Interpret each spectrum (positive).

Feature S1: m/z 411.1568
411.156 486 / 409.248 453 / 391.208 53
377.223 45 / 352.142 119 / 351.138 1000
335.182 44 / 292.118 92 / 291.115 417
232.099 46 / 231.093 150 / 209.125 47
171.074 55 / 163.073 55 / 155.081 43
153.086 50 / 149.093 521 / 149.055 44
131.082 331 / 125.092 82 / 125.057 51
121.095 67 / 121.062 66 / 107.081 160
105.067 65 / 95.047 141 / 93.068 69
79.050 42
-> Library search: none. No formula scored well. Precursor loses C2H4O2 to 351.138, C6H12O6 to 231.093. Fragments with one fitting formula: 121.095 C4H13N2O2+. Elutes at 4.3 min.

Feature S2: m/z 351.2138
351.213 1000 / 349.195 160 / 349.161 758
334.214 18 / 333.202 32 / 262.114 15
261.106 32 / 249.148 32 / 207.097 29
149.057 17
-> Ion formula probably C18H32NaO5+. Elutes at 4.1 min.

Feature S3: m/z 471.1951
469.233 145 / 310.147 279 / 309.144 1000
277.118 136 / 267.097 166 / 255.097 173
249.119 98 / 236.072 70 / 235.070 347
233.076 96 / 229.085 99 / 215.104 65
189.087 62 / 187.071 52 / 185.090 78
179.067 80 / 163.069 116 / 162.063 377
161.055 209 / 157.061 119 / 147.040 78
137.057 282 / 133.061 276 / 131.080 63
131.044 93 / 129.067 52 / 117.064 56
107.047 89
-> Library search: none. Candidate ion formulas, none certain: C25H31N2O5S+ (92% of fragment height). Precursor loses C6H10O5 to 309.144. Fragments with one fitting formula: 131.080 C5H11N2O2+, 117.064 C4H9N2O2+. Elutes at 4.3 min.

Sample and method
Sample origin: Homo sapiens
Instrument: maXis
Sample: clinical group: pregnant; treatment: after probiotic supplement; material: rectal swab; method: C18 RP-UHPLC, positive, Bruker maXis Impact
Project: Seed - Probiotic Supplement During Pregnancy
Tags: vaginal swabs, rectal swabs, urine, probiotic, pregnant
